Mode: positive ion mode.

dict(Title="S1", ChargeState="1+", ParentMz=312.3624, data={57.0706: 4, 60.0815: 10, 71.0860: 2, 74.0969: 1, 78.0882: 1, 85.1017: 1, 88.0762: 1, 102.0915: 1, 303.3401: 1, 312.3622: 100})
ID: Likely trimethyl(octadecyl)azanium, CCCCCCCCCCCCCCCCCC[N+](C)(C)C or a close isomer (C21H46N, [M]+). Likely class: Organonitrogen compounds. Retention time: 11.8 min.
Candidates for C21H46N [M]+, with the chance of each: trimethyl(octadecyl)azanium, CCCCCCCCCCCCCCCCCC[N+](C)(C)C 0.74 | other 0.26
Assigned peaks: 57.0706 C4H9+ | 60.0815 C3H10N+ | 71.0860 C5H11+ | 74.0969 C4H12N+ | 85.1017 C6H13+ | 312.3622 precursor

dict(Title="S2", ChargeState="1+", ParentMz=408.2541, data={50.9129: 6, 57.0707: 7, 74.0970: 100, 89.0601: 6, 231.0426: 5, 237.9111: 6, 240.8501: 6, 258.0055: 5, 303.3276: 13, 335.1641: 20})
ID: Small ions: 89.0601 C4H9O2+, 74.0970 C4H12N+. Ranked ion formulas (unconfirmed): C26H34NO3+ (score 0.33, explains 48%). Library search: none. Retention time: 11.9 min.

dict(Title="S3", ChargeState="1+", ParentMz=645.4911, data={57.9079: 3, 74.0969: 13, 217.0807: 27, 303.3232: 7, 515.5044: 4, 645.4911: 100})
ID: The ion is C34H70NaO9+. Another ion of the same compound would help confirm this. Retention time: 11.9 min.

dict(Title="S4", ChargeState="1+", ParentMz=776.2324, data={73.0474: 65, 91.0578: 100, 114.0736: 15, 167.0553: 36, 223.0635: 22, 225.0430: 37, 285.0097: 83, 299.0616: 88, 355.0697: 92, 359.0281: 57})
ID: Reads as siloxane background ion. Retention time: 11.9 min.

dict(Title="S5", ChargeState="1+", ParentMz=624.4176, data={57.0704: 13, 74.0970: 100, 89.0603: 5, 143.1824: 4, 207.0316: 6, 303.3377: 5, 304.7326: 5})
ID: Small ions: 89.0603 C4H9O2+, 74.0970 C4H12N+, 57.0704 C4H9+. Ranked ion formulas (unconfirmed): C38H59NO4P+ (score 0.20, explains 74%). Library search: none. Retention time: 11.9 min.

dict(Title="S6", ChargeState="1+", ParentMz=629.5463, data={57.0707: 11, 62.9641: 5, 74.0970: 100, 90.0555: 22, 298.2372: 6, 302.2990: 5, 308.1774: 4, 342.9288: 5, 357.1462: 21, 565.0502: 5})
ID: Small ions: 90.0555 C3H8NO2+, 74.0970 C4H12N+. Ranked ion formulas (unconfirmed): C36H73N2O6+ (score 0.26, explains 47%). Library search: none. Retention time: 12.0 min.

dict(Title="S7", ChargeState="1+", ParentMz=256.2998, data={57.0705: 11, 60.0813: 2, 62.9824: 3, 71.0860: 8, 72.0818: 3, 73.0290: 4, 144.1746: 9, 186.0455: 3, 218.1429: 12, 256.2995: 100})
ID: The ion is C17H38N+. Retention time: 12.0 min.
Assigned peaks: 57.0705 C4H9+ | 60.0813 C3H10N+ | 71.0860 C5H11+ | 72.0818 C4H10N+ | 144.1746 C9H22N+ | 256.2995 precursor

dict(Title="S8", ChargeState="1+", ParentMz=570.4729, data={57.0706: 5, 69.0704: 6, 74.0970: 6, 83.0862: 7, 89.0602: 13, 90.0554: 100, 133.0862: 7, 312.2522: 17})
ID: The ion is C33H64NO6+. Likely class: Carboxylic acids and derivatives. A better scan would help confirm this. Retention time: 12.2 min.
Assigned peaks: 57.0706 C4H9+ | 69.0704 C5H9+ | 74.0970 C4H12N+ | 83.0862 C6H11+ | 90.0554 C3H8NO2+

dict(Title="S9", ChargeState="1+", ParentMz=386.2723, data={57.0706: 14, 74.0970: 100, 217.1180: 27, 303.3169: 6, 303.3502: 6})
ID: Ranked ion formulas (unconfirmed): C21H40NO3S+ (score 0.52, explains 42%). The first would be C21H39NO3S as [M+H]+. Under C21H40NO3S+: fragments: 74.0970 C4H12N+, 57.0706 C4H9+. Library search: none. Retention time: 12.2 min.

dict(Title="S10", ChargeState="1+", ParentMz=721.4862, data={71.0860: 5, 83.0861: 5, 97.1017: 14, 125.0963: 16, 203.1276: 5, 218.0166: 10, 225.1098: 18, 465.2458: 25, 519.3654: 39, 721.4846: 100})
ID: Ion formula probably C39H70NaO10+. This spectrum alone may not be enough to confirm it. Retention time: 12.3 min.
Assigned peaks: 71.0860 C5H11+ | 83.0861 C6H11+ | 97.1017 C7H13+ | 125.0963 C8H13O+ | 203.1276 C10H19O4+ | 225.1098 C10H18NaO4+ | 465.2458 C23H38NaO8+ | 721.4846 precursor

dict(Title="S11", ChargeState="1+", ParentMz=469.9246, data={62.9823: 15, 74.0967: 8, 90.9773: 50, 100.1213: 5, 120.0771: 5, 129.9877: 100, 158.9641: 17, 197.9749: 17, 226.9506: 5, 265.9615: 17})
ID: Reads as inorganic or metal-containing ion. Retention time: 12.4 min.

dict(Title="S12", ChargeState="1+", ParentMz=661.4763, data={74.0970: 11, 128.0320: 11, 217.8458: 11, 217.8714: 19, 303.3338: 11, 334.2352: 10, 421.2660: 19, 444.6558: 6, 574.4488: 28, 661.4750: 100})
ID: The ion is C36H66N2NaO7+. A better scan would help confirm this. Retention time: 12.4 min.

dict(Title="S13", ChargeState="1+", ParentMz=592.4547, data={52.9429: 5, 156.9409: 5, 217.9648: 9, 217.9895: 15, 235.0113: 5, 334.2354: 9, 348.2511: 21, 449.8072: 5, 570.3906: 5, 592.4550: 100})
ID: Ion formula probably C33H63NNaO6+. Another ion of the same compound would help confirm this. Retention time: 12.4 min.

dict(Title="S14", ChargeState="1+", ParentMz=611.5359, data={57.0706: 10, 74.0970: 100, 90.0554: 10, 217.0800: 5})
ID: Ranked ion formulas (unconfirmed): C36H71N2O5+ (score 0.85, explains 66%). The first would be C36H70N2O5 as [M+H]+. Under C36H71N2O5+: fragments: 90.0554 C3H8NO2+, 74.0970 C4H12N+, 57.0706 C4H9+. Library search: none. Retention time: 12.4 min.

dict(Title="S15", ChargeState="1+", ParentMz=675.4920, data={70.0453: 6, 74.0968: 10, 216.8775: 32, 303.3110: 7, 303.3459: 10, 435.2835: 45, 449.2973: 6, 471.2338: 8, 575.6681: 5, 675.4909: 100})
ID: The ion is C37H68N2NaO7+. A better scan would help confirm this. Retention time: 12.5 min.

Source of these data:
Source given for the study: environmental samples
Mass spectrometer: Q Exactive HF
Preparation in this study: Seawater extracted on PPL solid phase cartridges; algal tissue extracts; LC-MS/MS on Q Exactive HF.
Setting: kelp forest site 2
Water position: Benthos
Material: seawater dissolved organic matter
Extract: PPL solid phase extraction
Study: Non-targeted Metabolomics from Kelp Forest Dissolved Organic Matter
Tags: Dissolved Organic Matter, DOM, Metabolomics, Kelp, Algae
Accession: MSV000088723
